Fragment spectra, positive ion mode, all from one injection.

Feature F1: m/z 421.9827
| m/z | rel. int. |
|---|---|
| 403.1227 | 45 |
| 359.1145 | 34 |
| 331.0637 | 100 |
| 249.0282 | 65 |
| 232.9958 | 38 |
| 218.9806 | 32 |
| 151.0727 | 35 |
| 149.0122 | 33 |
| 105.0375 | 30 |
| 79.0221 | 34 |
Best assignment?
Likely iron adduct ion: FeC15H13N3O6Cl+. Observed at 1.6 min.

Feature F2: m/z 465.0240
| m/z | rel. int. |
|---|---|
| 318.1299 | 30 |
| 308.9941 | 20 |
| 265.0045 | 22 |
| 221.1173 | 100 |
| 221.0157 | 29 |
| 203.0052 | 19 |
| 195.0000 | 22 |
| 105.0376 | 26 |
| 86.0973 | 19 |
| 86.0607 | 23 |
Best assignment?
Small ions: 86.0973 C5H12N+, 86.0607 C4H8NO+. Often a marker: 86.0973 (leucine or isoleucine immonium); isomers are possible. Observed at 1.6 min.

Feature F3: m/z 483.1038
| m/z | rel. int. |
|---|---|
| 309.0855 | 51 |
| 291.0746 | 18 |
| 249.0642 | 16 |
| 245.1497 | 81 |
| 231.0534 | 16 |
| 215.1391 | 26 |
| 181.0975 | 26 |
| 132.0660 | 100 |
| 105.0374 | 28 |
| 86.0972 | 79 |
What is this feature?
Small ions: 132.0660 C5H10NO3+, 86.0972 C5H12N+. Often a marker: 86.0972 (leucine or isoleucine immonium); isomers are possible. Observed at 1.7 min.

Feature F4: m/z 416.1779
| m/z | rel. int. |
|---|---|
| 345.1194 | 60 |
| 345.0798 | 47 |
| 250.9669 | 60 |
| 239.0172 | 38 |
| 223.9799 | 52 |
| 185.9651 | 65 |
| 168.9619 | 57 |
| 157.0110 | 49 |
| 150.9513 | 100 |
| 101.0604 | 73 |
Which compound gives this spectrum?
Small ions: 101.0604 C5H9O2+. Observed at 1.7 min.

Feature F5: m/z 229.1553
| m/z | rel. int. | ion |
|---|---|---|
| 187.1080 | 12 | C8H15N2O3+ (C3H6 lost) |
| 158.0248 | 37 |  |
| 124.0761 | 20 | C7H10NO+ |
| 116.0710 | 100 | C5H10NO2+ |
| 114.0918 | 12 | C6H12NO+ |
| 98.9849 | 12 |  |
| 96.0816 | 12 | C6H10N+ |
| 86.0972 | 64 | C5H12N+ |
| 82.0660 | 13 | C5H8N+ |
| 70.0661 | 22 | C4H8N+ |
Identity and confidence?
[M+H]+ of C11H20N2O3; a weak lead is H-Ile-Pro-OH, CCC(C)C(N)C(=O)N1CCCC1C(=O)O or something close to it. Class: Carboxylic acids and derivatives. Observed at 1.7 min.
Structure candidates for C11H20N2O3 [M+H]+, most likely first: Leucylproline, CC(C)CC(N)C(=O)N1CCCC1C(=O)O 0.10; H-Ile-Pro-OH, CCC(C)C(N)C(=O)N1CCCC1C(=O)O 0.10; something else 0.80

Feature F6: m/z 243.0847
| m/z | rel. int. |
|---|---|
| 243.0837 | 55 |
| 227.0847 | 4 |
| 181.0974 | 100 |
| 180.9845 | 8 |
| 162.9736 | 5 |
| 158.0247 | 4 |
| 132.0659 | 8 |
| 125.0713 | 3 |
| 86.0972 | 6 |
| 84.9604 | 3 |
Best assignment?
Small ions: 132.0659 C5H10NO3+. Observed at 1.7 min.

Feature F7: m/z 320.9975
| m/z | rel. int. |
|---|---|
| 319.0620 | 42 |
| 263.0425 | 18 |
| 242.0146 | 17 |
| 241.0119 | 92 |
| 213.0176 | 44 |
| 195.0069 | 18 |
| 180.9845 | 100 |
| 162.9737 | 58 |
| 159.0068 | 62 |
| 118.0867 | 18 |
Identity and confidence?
Small ions: 118.0867 C5H12NO2+. Observed at 1.8 min.

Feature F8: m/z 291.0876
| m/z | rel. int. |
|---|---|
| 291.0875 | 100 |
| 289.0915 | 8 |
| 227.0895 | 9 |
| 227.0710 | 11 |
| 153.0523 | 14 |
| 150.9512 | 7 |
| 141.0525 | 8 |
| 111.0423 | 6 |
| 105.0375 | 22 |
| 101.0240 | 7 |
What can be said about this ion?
Small ions: 101.0240 C4H5O3+. Observed at 1.8 min.

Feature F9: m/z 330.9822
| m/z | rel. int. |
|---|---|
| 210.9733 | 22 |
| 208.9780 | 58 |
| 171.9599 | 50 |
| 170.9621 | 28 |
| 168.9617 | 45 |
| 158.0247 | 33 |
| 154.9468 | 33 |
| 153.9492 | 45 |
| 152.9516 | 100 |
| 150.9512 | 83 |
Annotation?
Reads as inorganic or metal-containing ion. Observed at 1.8 min.

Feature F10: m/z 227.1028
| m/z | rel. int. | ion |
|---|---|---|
| 227.1054 | 40 | C10H15N2O4+ precursor |
| 210.0958 | 10 |  |
| 209.0922 | 82 | C10H13N2O3+ (H2O lost) |
| 184.0605 | 9 | C8H10NO4+ (C2H5N lost) |
| 181.0973 | 40 | C9H13N2O2+ (CH2O2 lost) |
| 157.0109 | 100 |  |
| 122.0582 | 13 |  |
| 116.0710 | 91 | C5H10NO2+ |
| 84.0452 | 32 | C4H6NO+ |
| 70.0661 | 71 | C4H8N+ |
Annotation?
Composition C10H15N2O4+; not identified further. Observed at 1.9 min.

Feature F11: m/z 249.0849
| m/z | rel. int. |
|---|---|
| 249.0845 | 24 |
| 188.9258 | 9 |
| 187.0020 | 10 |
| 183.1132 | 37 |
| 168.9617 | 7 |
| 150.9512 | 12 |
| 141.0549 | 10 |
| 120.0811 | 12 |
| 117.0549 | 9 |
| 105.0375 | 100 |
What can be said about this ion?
Tentative composition C10H14N2NaO4+. This ion alone may not settle the call. Much of the strong signal is not assigned to this ion. Observed at 1.9 min.

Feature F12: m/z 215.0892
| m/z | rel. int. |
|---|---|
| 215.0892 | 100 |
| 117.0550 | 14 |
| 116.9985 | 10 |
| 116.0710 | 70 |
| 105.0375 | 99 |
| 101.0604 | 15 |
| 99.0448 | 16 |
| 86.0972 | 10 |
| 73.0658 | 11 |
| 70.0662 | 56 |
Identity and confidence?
Small ions: 117.0550 C5H9O3+, 101.0604 C5H9O2+, 73.0658 C4H9O+. Observed at 1.9 min.

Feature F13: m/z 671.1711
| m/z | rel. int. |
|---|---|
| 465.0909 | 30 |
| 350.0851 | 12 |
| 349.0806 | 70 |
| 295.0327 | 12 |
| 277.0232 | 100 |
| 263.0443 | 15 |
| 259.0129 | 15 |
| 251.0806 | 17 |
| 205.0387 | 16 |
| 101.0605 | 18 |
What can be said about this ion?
Small ions: 101.0605 C5H9O2+. Observed at 2.0 min.

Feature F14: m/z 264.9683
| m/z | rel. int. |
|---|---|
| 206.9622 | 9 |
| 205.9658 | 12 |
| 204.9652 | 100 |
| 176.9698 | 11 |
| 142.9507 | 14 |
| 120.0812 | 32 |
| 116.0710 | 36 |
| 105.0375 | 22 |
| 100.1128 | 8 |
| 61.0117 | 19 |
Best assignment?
Unassigned. Observed at 2.0 min.

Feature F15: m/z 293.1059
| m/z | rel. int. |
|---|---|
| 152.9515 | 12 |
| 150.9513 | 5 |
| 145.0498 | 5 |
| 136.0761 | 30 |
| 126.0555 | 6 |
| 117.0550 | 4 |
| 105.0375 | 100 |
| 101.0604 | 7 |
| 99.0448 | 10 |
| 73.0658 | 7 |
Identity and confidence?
Small ions: 126.0555 C6H8NO2+, 101.0604 C5H9O2+, 99.0448 C5H7O2+, 73.0658 C4H9O+. Observed at 2.0 min.

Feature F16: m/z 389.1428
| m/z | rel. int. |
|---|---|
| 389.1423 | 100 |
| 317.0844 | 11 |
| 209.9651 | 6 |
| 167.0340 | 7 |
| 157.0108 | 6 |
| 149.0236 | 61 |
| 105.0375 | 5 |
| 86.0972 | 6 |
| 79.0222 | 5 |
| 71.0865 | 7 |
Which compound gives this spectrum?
Small ions: 86.0972 C5H12N+, 71.0865 C5H11+. Observed at 2.0 min.

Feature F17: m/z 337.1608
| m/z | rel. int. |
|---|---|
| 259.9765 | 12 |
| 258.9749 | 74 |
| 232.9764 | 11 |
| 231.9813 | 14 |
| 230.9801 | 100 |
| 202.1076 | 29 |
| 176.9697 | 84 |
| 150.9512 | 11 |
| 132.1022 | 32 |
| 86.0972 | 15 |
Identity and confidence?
Small ions: 86.0972 C5H12N+. Often a marker: 86.0972 (leucine or isoleucine immonium); isomers are possible. Observed at 2.0 min.

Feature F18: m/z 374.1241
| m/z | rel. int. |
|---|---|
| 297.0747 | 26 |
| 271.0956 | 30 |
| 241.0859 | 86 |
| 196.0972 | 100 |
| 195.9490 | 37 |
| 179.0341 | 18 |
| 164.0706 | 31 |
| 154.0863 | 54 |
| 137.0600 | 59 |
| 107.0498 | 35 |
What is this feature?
Small ions: 107.0498 C7H7O+. Observed at 2.0 min.

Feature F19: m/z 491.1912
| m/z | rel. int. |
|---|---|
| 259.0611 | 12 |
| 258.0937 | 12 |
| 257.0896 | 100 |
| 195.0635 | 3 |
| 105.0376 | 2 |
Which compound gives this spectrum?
Tentative composition C24H28N4NaO6+. Observed at 2.0 min.

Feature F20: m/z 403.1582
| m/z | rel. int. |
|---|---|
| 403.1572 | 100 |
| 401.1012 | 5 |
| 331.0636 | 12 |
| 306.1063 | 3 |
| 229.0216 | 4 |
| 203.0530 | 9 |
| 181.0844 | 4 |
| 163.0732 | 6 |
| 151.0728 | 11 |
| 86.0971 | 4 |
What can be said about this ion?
Small ions: 86.0971 C5H12N+. Often a marker: 86.0971 (leucine or isoleucine immonium); isomers are possible. Observed at 2.1 min.

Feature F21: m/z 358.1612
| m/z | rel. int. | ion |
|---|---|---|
| 281.0924 | 43 |  |
| 230.9804 | 43 |  |
| 227.0663 | 63 | C9H11N2O5+ |
| 224.0894 | 55 |  |
| 211.1080 | 100 | C10H15N2O3+ |
| 199.0720 | 60 | C8H11N2O4+ |
| 176.9698 | 43 |  |
| 154.0841 | 48 |  |
| 103.0397 | 62 | C4H7O3+ |
| 86.0973 | 94 | C5H12N+ |
What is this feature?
Tentative composition C15H24N3O7+. The call may need more than this one scan. Observed at 2.1 min.

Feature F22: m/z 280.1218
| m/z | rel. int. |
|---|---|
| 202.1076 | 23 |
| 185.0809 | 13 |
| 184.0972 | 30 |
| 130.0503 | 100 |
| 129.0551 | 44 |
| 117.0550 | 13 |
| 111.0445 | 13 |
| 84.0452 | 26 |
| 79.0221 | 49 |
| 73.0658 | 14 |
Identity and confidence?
Small ions: 130.0503 C5H8NO3+, 129.0551 C6H9O3+, 117.0550 C5H9O3+, 84.0452 C4H6NO+, 73.0658 C4H9O+. Often a marker: 84.0452 (glutamate or glutamine fragment); isomers are possible. Ranked ion formulas (unconfirmed): C11H22NO5S+, score 0.48. Observed at 2.1 min.

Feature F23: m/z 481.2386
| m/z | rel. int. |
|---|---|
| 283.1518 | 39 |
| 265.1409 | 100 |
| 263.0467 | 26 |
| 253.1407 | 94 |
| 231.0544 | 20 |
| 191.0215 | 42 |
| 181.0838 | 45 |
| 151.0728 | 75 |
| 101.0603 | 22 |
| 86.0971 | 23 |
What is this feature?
Small ions: 101.0603 C5H9O2+, 86.0971 C5H12N+. Often a marker: 86.0971 (leucine or isoleucine immonium); isomers are possible. Observed at 2.1 min.

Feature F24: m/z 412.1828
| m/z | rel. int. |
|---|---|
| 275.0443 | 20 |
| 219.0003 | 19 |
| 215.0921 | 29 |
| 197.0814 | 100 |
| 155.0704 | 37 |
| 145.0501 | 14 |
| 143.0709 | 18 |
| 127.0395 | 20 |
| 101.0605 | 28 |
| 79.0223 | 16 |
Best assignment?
Small ions: 143.0709 C7H11O3+, 127.0395 C6H7O3+, 101.0605 C5H9O2+. Observed at 2.2 min.

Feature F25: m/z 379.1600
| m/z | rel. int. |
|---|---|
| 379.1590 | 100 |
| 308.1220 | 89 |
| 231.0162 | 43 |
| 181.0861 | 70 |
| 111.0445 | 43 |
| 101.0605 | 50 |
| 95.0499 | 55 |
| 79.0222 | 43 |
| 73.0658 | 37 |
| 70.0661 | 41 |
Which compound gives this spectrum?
Reads as metal adduct ion. Observed at 2.2 min.

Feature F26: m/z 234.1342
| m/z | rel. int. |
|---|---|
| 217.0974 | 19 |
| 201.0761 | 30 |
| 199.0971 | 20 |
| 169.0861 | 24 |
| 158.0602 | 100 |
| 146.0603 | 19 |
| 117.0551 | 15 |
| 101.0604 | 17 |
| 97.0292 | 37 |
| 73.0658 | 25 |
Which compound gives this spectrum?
Neutral losses: H2O + NH3 to 199.0971. Small ions: 117.0551 C5H9O3+, 101.0604 C5H9O2+, 73.0658 C4H9O+. Observed at 2.2 min.

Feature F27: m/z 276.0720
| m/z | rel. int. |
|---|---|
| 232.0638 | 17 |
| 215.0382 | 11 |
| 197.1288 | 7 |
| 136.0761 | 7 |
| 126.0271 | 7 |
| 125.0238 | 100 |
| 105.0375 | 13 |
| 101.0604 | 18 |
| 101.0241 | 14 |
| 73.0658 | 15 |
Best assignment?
Small ions: 125.0238 C6H5O3+, 101.0604 C5H9O2+, 101.0241 C4H5O3+, 73.0658 C4H9O+. Ranked ion formulas (unconfirmed): C10H14NO8+, score 0.44. Observed at 2.2 min.

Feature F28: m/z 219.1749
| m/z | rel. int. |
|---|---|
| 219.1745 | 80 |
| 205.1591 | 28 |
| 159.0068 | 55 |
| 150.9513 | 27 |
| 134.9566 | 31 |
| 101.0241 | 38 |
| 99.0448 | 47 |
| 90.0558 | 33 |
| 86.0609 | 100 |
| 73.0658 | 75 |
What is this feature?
Tentative composition C15H23O+. This scan alone may not settle the call. Much of the strong signal is not assigned to this ion. Observed at 2.2 min.

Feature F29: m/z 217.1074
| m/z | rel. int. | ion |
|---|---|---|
| 217.1077 | 33 | C10H17O5+ precursor |
| 158.0602 | 54 |  |
| 127.0395 | 23 | C6H7O3+ (C4H10O2 lost) |
| 117.0550 | 52 | C5H9O3+ |
| 101.0604 | 26 | C5H9O2+ |
| 101.0241 | 70 | C4H5O3+ |
| 99.0448 | 100 | C5H7O2+ |
| 86.0609 | 52 |  |
| 73.0658 | 84 | C4H9O+ |
| 71.0502 | 30 | C4H7O+ |
What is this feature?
Tentative composition C10H17O5+. The call may need more than this one scan. Observed at 2.2 min.

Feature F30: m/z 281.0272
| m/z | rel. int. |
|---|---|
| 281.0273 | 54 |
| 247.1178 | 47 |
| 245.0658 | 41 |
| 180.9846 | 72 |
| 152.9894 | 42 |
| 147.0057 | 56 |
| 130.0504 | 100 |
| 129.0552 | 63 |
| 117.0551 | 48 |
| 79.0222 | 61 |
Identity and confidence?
Small ions: 130.0504 C5H8NO3+, 129.0552 C6H9O3+. Observed at 2.2 min.

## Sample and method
Sample origin: Fusarium fujikuroi
Instrument: Q Exactive
Material: culture extract
Medium: low-nitrogen ICI medium (6 mM NH4NO3)
Treatment: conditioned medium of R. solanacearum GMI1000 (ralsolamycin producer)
Project: Fusarium
